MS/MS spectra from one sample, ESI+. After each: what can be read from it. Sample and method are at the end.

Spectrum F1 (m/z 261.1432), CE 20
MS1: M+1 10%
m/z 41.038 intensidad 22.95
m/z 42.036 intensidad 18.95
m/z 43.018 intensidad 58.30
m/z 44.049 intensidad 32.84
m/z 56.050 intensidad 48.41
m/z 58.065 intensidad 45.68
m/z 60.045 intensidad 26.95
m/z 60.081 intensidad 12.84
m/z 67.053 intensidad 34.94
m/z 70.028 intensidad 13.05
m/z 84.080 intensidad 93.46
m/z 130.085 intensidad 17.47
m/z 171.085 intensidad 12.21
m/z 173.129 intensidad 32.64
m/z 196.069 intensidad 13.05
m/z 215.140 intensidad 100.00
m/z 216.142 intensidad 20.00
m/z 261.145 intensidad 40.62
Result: Losses from the precursor: C8H13NO5 to 58.065. Composition C11H21N2O5+; not identified further. Likely class: Carboxylic acids and derivatives. This scan alone may not settle the call. Estimated probability 0.98. RT = 1.9 min

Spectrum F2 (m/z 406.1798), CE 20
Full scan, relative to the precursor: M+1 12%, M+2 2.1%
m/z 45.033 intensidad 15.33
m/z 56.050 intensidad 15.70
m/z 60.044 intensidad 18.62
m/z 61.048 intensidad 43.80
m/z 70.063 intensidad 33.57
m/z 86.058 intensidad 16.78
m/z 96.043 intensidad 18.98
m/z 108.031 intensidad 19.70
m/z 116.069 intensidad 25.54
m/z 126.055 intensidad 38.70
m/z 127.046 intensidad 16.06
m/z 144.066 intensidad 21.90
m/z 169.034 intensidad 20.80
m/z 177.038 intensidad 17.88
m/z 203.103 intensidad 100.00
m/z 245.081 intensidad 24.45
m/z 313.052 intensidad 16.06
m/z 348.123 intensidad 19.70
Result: Small ions: 126.055 C6H8NO2+, 60.044 C2H6NO+, 56.050 C3H6N+, 45.033 C2H5O+. No formula scored well. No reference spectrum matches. RT = 1.9 min

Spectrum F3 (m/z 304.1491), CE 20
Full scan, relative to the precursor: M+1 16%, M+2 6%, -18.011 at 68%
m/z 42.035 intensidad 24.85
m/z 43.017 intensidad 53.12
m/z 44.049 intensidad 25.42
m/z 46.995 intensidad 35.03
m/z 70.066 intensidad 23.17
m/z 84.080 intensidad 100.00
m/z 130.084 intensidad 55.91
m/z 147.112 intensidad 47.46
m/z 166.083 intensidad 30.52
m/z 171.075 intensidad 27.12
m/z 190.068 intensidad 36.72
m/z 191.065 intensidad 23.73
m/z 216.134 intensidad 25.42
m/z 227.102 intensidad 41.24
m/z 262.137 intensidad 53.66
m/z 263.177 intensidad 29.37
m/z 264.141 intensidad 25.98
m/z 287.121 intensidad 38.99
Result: Main product ions: 84.080 C5H10N+, 43.017 C2H3O+. Ion formula probably C12H22N3O6+. RT = 2.0 min

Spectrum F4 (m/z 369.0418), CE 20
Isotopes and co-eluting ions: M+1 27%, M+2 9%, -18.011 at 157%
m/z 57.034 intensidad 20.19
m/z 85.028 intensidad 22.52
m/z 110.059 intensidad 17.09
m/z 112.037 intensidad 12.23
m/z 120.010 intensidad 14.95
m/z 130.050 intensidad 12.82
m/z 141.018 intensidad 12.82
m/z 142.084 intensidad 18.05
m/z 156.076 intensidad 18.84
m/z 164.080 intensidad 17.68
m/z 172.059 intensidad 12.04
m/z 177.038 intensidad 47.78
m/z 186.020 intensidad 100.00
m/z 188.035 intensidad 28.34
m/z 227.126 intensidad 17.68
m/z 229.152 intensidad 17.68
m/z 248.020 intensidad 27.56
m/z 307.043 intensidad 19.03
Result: Small ions: 156.076 C6H10N3O2+, 141.018 C6H5O4+, 130.050 C5H8NO3+, 85.028 C4H5O2+, 57.034 C3H5O+. No formula scored well. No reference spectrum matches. RT = 2.0 min

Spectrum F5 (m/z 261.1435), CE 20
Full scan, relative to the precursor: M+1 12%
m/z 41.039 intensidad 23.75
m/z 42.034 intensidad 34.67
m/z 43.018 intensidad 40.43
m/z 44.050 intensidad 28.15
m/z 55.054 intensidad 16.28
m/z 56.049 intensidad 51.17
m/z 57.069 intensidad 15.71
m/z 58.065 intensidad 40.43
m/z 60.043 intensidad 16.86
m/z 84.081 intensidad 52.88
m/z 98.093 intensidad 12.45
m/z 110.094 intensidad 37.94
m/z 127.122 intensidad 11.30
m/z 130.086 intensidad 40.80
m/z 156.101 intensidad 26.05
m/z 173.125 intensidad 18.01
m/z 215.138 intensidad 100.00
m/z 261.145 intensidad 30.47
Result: Losses from the precursor: CH2O2 to 215.138, C8H13NO5 to 58.065. Fragment formulas: 215.138 C10H19N2O3+, 130.086 C6H12NO2+, 84.081 C5H10N+, 58.065 C3H8N+, 56.049 C3H6N+, 43.018 C2H3O+. [M+H]+ of C11H20N2O5; a weak lead is CC(=O)NC(CCCCNC(C)C(=O)O)C(=O)O or something close to it. Estimated probability 0.55. RT = 1.9 min

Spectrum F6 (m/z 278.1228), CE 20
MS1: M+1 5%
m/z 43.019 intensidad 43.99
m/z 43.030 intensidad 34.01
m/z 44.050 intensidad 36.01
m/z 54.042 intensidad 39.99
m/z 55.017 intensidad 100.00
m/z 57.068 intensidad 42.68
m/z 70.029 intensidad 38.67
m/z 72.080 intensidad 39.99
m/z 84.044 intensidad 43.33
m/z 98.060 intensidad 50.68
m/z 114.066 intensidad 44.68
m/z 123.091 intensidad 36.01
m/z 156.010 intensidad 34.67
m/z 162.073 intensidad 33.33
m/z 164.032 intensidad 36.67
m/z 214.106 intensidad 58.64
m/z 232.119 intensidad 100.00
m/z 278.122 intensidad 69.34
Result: Losses from the precursor: C6H12O6 to 98.060. Ion formula probably C11H20NO7+. This scan alone may not settle the call. Estimated probability 0.80. RT = 1.9 min.
Possible structures for C11H19NO7 [M+H]+ (probability): O=C(CN1CCCC1C(=O)O)C(O)C(O)C(O)CO: 0.15; none of these: 0.85

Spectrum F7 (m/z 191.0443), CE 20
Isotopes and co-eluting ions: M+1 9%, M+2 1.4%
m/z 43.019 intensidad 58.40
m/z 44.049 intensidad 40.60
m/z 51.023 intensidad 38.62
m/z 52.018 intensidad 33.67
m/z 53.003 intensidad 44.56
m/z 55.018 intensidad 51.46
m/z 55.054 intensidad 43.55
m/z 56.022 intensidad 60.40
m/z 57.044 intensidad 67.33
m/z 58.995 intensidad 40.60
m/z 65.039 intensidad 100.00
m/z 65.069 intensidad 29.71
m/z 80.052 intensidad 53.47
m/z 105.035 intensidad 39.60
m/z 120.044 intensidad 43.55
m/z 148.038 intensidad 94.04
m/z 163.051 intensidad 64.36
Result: Losses from the precursor: HNCO to 148.038. Main product ions: 148.038 C8H6NO2+, 65.039 C5H5+. Ion formula probably C9H7N2O3+. Estimated probability 0.72. RT = 1.9 min.
Possible structures for C9H6N2O3 [M+H]+ (probability): 2,4-dihydroxy-5-(isocyanatomethyl)benzonitrile, N#Cc1cc(CN=C=O)c(O)cc1O: 0.10; none of these: 0.90

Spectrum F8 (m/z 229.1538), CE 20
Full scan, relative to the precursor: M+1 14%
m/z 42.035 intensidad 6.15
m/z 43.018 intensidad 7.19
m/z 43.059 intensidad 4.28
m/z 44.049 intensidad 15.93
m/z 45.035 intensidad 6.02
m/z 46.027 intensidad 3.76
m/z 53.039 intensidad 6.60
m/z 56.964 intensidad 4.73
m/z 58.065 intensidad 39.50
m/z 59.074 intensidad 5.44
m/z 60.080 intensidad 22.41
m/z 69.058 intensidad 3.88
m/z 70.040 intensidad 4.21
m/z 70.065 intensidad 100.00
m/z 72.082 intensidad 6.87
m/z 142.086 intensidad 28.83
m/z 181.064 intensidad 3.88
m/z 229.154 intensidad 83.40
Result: Fragment formulas: 142.086 C7H12NO2+, 70.065 C4H8N+, 60.080 C3H10N+, 58.065 C3H8N+. Ion formula probably C11H21N2O3+. Estimated probability 0.57. RT = 1.9 min

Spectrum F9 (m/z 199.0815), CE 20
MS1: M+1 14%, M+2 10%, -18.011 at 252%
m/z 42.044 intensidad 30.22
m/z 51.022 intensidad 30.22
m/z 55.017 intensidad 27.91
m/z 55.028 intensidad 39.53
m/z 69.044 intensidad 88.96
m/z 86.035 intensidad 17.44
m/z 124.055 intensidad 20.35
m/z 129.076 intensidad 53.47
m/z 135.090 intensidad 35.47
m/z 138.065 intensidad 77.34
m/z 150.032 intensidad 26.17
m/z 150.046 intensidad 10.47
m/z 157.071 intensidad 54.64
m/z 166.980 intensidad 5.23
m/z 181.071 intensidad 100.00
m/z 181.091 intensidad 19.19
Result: Losses from the precursor: H2O to 181.071, C2H2O to 157.071. Main product ions: 181.071 C7H9N4O2+, 157.071 C5H9N4O2+, 138.065 C6H8N3O+, 69.044 C3H5N2+, 55.017 C3H3O+, 51.022 C4H3+. Ion C7H11N4O3+, likely [M+H]+ of C7H10N4O3; structure open. Estimated probability 0.74. RT = 1.9 min.
Possible structures for C7H10N4O3 [M+H]+ (probability): 5-Acetylamino-6-amino-3-methyluracil, CC(=O)Nc1c(N)[nH]c(=O)n(C)c1=O: 0.44; 6-amino-5[N-methylformylamino]-1-methyluracil, CC(=O)Nc1c(O)nc(=O)n(C)c1N: 0.06; 6-Amino-5-formamido-1,3-dimethyluracil, Cn1c(N)c(NC=O)c(=O)n(C)c1=O: 0.05; none of these: 0.45

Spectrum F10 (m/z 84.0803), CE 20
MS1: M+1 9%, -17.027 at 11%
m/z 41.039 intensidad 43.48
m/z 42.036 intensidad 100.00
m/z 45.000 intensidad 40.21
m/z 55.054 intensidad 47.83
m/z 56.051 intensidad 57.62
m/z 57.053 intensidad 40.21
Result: Composition C5H10N+; not identified further. This scan alone may not settle the call. Much of the strong signal is not assigned to this ion. RT = 1.9 min

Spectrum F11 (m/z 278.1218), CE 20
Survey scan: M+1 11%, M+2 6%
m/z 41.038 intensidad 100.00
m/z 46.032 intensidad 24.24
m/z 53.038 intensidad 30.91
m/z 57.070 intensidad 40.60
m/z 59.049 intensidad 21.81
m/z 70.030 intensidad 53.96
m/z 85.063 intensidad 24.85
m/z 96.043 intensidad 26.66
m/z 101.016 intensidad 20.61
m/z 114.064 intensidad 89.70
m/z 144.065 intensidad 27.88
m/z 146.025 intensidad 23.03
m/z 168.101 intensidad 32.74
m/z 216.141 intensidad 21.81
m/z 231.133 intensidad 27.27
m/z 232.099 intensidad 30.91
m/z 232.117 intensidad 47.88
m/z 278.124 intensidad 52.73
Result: Losses from the precursor: CH2O2 to 232.117. Small ions: 144.065 C6H10NO3+, 59.049 C3H7O+, 57.070 C4H9+, 53.038 C4H5+, 41.038 C3H5+. No formula scored well. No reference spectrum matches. RT = 2.0 min

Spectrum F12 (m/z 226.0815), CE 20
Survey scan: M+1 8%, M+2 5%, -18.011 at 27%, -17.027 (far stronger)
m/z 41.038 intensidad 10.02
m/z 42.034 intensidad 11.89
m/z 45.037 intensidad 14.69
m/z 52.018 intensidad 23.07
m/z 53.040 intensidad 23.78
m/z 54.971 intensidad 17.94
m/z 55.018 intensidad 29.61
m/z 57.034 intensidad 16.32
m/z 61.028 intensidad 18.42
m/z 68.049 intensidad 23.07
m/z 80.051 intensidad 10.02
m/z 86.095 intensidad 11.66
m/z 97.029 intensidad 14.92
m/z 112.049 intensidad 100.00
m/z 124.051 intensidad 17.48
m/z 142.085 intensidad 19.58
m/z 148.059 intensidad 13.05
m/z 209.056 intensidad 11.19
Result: Losses from the precursor: NH3 to 209.056. Composition C9H12N3O4+; not identified further. This scan alone may not settle the call. Estimated probability 0.95. RT = 1.9 min.
Possible structures for C9H11N3O4 [M+H]+ (probability): N=c1ccn2c(n1)OC1C(CO)OC2C1O: 0.09; N=c1ccn2c(n1)OCC1C(O)C(O)OC12: 0.08; none of these: 0.83

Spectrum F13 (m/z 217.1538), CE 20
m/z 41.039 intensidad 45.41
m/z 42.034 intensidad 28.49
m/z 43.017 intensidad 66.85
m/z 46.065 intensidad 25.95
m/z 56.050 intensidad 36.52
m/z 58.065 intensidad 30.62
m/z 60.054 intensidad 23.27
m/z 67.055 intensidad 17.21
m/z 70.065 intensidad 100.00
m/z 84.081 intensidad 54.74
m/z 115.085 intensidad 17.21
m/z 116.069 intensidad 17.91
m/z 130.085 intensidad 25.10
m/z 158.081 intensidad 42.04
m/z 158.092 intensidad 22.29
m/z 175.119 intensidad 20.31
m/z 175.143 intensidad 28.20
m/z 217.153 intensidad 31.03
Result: Losses from the precursor: C3H9N to 158.081. Fragments: 70.065 C4H8N+, 43.017 C2H3O+. Ion formula probably C10H21N2O3+. Estimated probability 0.78. The spectrum may be mixed. RT = 1.9 min

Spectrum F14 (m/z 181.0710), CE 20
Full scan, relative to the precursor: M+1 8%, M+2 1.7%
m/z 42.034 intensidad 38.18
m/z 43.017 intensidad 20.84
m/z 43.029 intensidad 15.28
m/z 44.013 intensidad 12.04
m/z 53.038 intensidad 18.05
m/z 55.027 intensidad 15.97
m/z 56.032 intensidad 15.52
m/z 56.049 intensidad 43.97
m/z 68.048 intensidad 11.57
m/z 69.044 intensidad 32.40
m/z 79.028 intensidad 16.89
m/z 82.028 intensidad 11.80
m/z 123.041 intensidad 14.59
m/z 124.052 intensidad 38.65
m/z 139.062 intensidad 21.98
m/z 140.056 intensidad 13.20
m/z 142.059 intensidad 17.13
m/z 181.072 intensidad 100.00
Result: Assigned ions: 69.044 C3H5N2+, 56.049 C3H6N+, 42.034 C2H4N+. Ion C7H9N4O2+, likely [M+H]+ of C7H8N4O2; structure open. Estimated probability 0.74. RT = 1.9 min.
Possible structures for C7H8N4O2 [M+H]+ (probability): Cn1c2ncnc-2c(O)n(C)c1=O: 0.29; Theophylline, Cn1c(=O)c2[nH]cnc2n(C)c1=O: 0.14; 1,9-dimethyl-7H-purine-6,8-dione, Cn1cnc2c([nH]c(=O)n2C)c1=O: 0.13; none of these: 0.44

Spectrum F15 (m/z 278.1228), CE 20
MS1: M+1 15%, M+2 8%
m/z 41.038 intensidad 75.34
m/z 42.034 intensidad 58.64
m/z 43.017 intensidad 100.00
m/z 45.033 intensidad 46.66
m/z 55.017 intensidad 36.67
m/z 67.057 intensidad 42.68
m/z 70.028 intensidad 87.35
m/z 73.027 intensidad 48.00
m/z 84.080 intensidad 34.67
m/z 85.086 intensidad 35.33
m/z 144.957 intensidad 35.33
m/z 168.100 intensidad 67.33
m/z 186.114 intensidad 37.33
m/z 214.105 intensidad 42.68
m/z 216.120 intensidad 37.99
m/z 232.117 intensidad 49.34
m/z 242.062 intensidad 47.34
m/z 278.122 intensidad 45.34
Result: Losses from the precursor: CH2O2 to 232.117. Ion formula probably C11H20NO7+. This scan alone may not settle the call. Estimated probability 0.80. RT = 2.0 min.
Possible structures for C11H19NO7 [M+H]+ (probability): O=C(CN1CCCC1C(=O)O)C(O)C(O)C(O)CO: 0.15; none of these: 0.85

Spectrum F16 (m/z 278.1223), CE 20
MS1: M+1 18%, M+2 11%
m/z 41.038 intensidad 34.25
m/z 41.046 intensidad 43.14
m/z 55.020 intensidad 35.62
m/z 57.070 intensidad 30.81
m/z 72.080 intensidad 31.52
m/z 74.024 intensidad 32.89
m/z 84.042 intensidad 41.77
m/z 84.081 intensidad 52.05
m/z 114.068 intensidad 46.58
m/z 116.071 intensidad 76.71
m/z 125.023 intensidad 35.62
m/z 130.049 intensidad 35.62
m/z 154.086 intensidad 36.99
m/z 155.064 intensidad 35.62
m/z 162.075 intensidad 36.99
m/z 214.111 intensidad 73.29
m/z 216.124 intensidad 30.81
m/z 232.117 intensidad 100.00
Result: Losses from the precursor: CH2O2 to 232.117, C6H10O5 to 116.071. Fragments: 232.117 C10H18NO5+, 84.081 C5H10N+. Ion formula probably C11H20NO7+. RT = 1.9 min

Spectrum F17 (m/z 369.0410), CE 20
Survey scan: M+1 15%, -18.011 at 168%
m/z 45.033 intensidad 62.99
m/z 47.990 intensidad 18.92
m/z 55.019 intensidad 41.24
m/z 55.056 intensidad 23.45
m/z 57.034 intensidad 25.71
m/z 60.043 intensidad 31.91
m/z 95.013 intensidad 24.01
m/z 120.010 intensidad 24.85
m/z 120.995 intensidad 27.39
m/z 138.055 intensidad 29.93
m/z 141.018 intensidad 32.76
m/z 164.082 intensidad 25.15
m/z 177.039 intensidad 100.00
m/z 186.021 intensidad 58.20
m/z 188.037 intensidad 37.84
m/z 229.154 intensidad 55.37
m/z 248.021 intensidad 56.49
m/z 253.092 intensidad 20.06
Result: Small ions: 141.018 C6H5O4+, 138.055 C7H8NO2+, 57.034 C3H5O+, 45.033 C2H5O+. No formula scored well. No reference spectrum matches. RT = 2.0 min

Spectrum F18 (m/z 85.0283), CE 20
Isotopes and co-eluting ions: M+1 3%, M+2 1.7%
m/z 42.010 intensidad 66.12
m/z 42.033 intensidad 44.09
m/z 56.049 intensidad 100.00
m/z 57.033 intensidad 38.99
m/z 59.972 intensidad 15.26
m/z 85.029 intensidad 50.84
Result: Losses from the precursor: CO to 57.033. Composition C4H5O2+; not identified further. May be an in-source fragment. RT = 2.0 min

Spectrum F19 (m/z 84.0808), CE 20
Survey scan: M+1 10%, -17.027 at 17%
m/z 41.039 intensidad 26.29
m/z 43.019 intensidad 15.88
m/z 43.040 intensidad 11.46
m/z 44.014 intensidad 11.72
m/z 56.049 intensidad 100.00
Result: Losses from the precursor: C2H4 to 56.049. Ion C5H10N+, likely [M+H]+ of C5H9N; structure open. This scan alone may not settle the call. Estimated probability 0.79. RT = 2.0 min.
Possible structures for C5H9N [M+H]+ (probability): Pentanenitrile, CCCCC#N: 0.37; 1,2,3,6-Tetrahydropyridine, C1=CCNCC1: 0.07; 2-Methylbutyronitrile, CCC(C)C#N: 0.07; none of these: 0.49

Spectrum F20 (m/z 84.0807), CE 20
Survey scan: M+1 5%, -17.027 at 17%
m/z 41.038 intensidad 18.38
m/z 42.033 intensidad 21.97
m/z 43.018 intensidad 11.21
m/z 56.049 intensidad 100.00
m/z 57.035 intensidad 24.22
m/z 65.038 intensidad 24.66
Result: Losses from the precursor: C2H4 to 56.049, C3H6 to 42.033. Ion C5H10N+, likely [M+H]+ of C5H9N; structure open. This scan alone may not settle the call. Estimated probability 0.74. RT = 2.0 min

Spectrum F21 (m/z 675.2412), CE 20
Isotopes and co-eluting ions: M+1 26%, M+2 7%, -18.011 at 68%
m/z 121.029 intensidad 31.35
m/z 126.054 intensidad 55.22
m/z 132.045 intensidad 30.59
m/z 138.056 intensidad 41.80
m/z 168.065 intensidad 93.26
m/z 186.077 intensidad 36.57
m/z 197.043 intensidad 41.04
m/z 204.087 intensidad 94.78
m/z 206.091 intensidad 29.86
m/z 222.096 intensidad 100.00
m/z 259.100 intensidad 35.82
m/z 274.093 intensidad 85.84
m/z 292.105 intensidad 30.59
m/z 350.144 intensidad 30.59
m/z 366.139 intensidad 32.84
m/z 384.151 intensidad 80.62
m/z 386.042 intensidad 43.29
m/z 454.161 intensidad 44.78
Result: Fragment formulas: 222.096 C8H16NO6+, 204.087 C8H14NO5+, 168.065 C8H10NO3+. Ion C25H43N2O19+, likely [M+H]+ of C25H42N2O19; structure open. Estimated probability 1.00. RT = 2.0 min.
Possible structures for C25H42N2O19 [M+H]+ (probability): Adgggg, CC(=O)NC1C(O)CC(OC2C(O)C(CO)OC(OC3C(O)C(CO)OC(O)C3NC(C)=O)C2O)(C(=O)O)OC1C(O)C(O)CO: 0.30; 3-Sialyl-N-acetyllactosamine, CC(=O)NC1OC(CO)C(OC2OC(CO)C(O)C(OC3(C(=O)O)CC(O)C(NC(C)=O)C(C(O)C(O)CO)O3)C2O)C(O)C1O: 0.09; 6'-SLN, CC(=O)NC1C(O)OC(CO)C(OC2OC(COC3(C(=O)O)CC(O)C(NC(C)=O)C(C(O)C(O)CO)O3)C(O)C(O)C2O)C1O: 0.09; 3'-SLN, CC(=O)NC1C(O)OC(CO)C(OC2OC(CO)C(O)C(OC3(C(=O)O)CC(O)C(NC(C)=O)C(C(O)C(O)CO)O3)C2O)C1O: 0.08; CC(=O)NC(C=O)C(O)C(OC1OC(CO)C(O)C(OC2(C(=O)O)CC(O)C(NC(C)=O)C(C(O)C(O)CO)O2)C1O)C(O)CO: 0.05; none of these: 0.39

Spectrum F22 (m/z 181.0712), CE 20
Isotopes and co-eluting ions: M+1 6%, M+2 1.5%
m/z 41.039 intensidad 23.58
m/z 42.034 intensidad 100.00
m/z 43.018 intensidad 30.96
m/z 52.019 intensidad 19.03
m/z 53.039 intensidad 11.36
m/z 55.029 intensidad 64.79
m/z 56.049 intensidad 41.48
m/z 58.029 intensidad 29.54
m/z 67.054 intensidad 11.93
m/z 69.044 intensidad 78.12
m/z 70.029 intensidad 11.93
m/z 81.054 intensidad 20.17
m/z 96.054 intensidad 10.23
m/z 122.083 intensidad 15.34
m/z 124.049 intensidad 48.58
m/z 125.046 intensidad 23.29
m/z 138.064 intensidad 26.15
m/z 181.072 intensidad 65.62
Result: Losses from the precursor: HNCO to 138.064. Fragment formulas: 69.044 C3H5N2+, 55.029 C2H3N2+, 42.034 C2H4N+. [M+H]+ of C7H8N4O2; best candidate, uncertain: Theophylline, Cn1c(=O)c2[nH]cnc2n(C)c1=O. Likely class: Imidazopyrimidines. Estimated probability 0.57. RT = 1.9 min.
Possible structures for C7H8N4O2 [M+H]+ (probability): Theophylline, Cn1c(=O)c2[nH]cnc2n(C)c1=O: 0.57; Paraxanthine, Cn1c(O)nc2ncn(C)c2c1=O: 0.10; 1,7-dimethyl-9H-purine-6,8-dione, Cn1cnc2[nH]c(=O)n(C)c2c1=O: 0.08; 1-methyl-8-methylidene-7,9-dihydro-3H-purine-2,6-dione, C=C1Nc2[nH]c(=O)n(C)c(=O)c2N1: 0.05; none of these: 0.20

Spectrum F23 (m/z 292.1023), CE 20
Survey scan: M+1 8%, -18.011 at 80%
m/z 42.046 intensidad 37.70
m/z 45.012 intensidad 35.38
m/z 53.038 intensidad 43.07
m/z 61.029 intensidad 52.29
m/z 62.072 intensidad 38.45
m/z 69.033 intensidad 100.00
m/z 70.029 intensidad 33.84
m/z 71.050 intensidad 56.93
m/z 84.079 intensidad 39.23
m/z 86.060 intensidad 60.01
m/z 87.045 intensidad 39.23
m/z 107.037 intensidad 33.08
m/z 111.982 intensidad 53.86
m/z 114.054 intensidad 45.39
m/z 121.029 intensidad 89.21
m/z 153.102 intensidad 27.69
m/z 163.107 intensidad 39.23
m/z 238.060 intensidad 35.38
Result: Small ions: 153.102 C8H13N2O+, 114.054 C5H8NO2+, 86.060 C4H8NO+, 70.029 C3H4NO+, 61.029 C2H5O2+, 53.038 C4H5+. No formula scored well. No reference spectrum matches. RT = 2.0 min

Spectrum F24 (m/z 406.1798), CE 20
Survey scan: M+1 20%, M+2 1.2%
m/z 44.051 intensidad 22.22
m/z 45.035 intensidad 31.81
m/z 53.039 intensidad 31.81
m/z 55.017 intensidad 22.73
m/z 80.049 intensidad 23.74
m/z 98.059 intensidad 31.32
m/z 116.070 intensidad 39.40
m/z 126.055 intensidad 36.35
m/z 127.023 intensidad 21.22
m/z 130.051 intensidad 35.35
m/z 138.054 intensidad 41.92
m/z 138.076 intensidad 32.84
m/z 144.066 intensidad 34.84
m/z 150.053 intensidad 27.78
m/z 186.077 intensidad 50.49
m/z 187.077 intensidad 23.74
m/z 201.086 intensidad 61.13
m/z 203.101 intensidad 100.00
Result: Losses from the precursor: C8H13NO5 to 203.101. Small ions: 126.055 C6H8NO2+, 116.070 C5H10NO2+, 80.049 C5H6N+, 55.017 C3H3O+. No formula scored well. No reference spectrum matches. RT = 2.0 min

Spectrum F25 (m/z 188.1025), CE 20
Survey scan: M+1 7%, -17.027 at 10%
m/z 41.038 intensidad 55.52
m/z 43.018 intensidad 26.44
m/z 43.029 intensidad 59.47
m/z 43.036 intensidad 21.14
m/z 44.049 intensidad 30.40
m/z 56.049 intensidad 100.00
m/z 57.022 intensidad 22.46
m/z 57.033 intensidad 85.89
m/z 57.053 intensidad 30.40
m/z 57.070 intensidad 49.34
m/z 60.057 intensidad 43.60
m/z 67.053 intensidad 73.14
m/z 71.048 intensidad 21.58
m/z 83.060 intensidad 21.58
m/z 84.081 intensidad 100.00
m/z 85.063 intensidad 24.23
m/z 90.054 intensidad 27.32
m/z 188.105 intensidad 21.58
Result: Main product ions: 84.081 C5H10N+, 67.053 C5H7+, 57.033 C3H5O+, 56.049 C3H6N+. Ion formula probably C7H14N3O3+. Estimated probability 0.54. RT = 1.9 min

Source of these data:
Source: Homo sapiens
Instrument: Bruker TIMS tof MS
Material: urine
Extract: FASP residue (concentrate)
This injection: chromatography: Reversed phase; Bruker Intensity Solo 1.8 C18-2 (2.1 × 100 mm 1.8 μm 90 Å)
Dataset: Evaluation of FASP protocol for a mass spectrometry based multiomics analysis of urine sample
